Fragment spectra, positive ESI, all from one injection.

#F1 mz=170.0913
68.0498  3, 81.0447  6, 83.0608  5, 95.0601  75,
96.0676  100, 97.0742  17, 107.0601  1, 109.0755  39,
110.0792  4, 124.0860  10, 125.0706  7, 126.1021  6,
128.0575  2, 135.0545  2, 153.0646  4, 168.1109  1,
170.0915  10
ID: [M+H]+ of C7H11N3O2, probably 3-methylhistidine, Cn1cncc1CC(N)C(=O)O. Confidence 0.75. It comes off at 0.2 min.
Annotated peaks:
  170.0915 C7H12N3O2+ (precursor)
  153.0646 C7H9N2O2+ (loss of NH3)
  126.1021 C6H12N3+ (loss of CO2)
  125.0706 C6H9N2O+ (loss of CH3NO)
  124.0860 C6H10N3+ (loss of CH2O2)
  109.0755 C6H9N2+ (loss of CH3NO2)
  95.0601 C5H7N2+ from *Cc1cncn1C
  83.0608 C4H7N2+ from *c1cncn1C
  81.0447 C4H5N2+ from *c1cncn1C
Structure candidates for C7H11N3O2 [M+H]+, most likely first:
  0.75 3-methylhistidine, Cn1cncc1CC(N)C(=O)O
  0.05 1-Methyl-L-histidine, Cn1cnc(CC(N)C(=O)O)c1
  0.20 other

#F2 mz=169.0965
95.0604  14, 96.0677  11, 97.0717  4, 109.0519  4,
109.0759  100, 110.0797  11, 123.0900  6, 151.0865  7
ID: Likely formula C8H12N2O2 ([M+H]+, ion C8H13N2O2+). Confidence 0.88. It comes off at 0.4 min.
Annotated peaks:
  151.0865 C8H11N2O+ (loss of H2O)
  109.0759 C6H9N2+ (loss of C2H4O2)
  95.0604 C5H7N2+ (loss of C3H6O2)

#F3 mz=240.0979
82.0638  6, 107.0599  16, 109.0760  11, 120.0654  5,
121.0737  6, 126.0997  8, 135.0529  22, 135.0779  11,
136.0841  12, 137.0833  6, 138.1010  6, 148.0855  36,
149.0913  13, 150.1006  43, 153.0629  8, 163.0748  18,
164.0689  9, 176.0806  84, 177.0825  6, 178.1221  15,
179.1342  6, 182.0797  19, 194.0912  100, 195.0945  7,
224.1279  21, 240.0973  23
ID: Likely formula C10H13N3O4 ([M+H]+, ion C10H14N3O4+). Confidence 0.88. It comes off at 0.5 min.
Annotated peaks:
  240.0973 C10H14N3O4+ (precursor)
  194.0912 C9H12N3O2+ (loss of CH2O2)
  182.0797 C9H12NO3+ (loss of CH2N2O)
  176.0806 C9H10N3O+ (loss of CH2O2 + H2O)
  135.0779 C7H9N3+•
  120.0654 C4H10NO3+ (loss of C6H4N2O)
  109.0760 C6H9N2+ (loss of C4H5NO4)
  107.0599 C6H7N2+ (loss of C4H7NO4)

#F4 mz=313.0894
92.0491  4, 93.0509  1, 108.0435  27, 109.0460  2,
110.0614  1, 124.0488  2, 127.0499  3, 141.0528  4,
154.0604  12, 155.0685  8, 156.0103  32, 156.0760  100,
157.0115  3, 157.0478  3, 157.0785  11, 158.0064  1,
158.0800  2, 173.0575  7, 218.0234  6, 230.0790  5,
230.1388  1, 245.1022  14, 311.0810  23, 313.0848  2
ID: Low-mass fragments fit 156.0760 C6H10N3O2+, 154.0604 C6H8N3O2+. No confident formula. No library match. It comes off at 4.3 min.

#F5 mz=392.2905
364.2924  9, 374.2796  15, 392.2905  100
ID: Likely formula C22H37N3O3 ([M+H]+, ion C22H38N3O3+). Confidence 0.91. It comes off at 5.6 min.
Annotated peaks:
  392.2905 C22H38N3O3+ (precursor)
  374.2796 C22H36N3O2+ (loss of H2O)

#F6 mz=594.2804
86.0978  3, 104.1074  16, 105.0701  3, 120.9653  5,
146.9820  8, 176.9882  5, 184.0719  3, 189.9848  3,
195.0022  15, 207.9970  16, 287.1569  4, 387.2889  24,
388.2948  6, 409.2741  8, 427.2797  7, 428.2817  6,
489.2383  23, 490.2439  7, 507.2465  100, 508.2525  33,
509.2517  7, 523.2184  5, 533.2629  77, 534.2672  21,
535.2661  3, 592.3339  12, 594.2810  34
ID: Likely the lipid LPS 22:5 (C28H46NO9P, [M+Na]+). Confidence 0.74. It comes off at 7.0 min.
Annotated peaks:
  594.2810 C28H46NNaO9P+ (precursor)
  533.2629 C27H43NaO7P+ (loss of CH3NO2)
  409.2741 C27H37O3+ (loss of CH9NNaO6P)
  387.2889 C25H39O3+
  207.9970 C3H8NNaO6P+
  195.0022 C3H9NaO6P+
  146.9820 C2H5NaO4P+
  104.1074 C5H14NO+

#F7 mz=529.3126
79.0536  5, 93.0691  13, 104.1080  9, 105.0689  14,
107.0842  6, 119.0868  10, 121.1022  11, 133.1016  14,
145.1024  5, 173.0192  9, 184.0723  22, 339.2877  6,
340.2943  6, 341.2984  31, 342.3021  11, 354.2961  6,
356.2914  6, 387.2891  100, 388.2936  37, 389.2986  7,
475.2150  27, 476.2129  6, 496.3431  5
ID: Best ion formula, uncertain: C27H47NO7P+. What was isolated is the M+1 isotope of that ion. Confidence 0.72. It comes off at 7.0 min.

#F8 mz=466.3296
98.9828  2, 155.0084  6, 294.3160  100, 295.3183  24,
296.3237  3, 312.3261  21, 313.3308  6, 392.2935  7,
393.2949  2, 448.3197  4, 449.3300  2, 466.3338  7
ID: Tentatively the lipid LPE O-18:1 (C23H48NO6P, [M+H]+). This ion alone may not settle the call. Confidence 0.63. It comes off at 7.8 min.
Annotated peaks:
  312.3261 C20H42NO+ (loss of C3H7O5P)
  294.3160 C20H40N+ (loss of C3H9O6P)

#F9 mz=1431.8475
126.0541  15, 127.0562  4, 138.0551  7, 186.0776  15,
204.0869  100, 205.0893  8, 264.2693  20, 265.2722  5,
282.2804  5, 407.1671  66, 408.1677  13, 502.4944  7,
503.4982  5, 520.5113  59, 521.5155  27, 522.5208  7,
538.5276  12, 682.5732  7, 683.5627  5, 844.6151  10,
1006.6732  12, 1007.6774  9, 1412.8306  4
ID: Tentatively i-Forssman d18:1/16:0, CCCCCCCCCCCCCC=CC(O)C(COC1OC(CO)C(OC2OC(CO)C(O)C(OC3OC(CO)C(O)C(OC4OC(CO)C(O)C(OC5OC(CO)C(O)C(O)C5NC(C)=O)C4NC(C)=O)C3O)C2O)C(O)C1O)NC(=O)CCCCCCCCCCCCCCC or a related isomer (C68H123N3O28, [M+H]+). What was isolated is the M+1 isotope of that ion. Confidence 0.51. It comes off at 9.3 min.

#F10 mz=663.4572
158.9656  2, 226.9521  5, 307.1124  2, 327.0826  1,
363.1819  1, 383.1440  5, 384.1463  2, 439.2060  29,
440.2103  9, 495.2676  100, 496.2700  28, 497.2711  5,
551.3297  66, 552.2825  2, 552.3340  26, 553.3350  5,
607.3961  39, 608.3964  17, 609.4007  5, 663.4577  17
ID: Best ion formula, uncertain: C42H64O4P+. This scan alone may not settle the call. It comes off at 11.7 min.

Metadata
Source given for the study: food metagenome
MS platform: maXis
Sample metadata: strain: Kroger brand; material: ground meat; method: C18 RP-UHPLC, positive ESI, maXis Impact; extract: ethanol-water (19:1)
Title: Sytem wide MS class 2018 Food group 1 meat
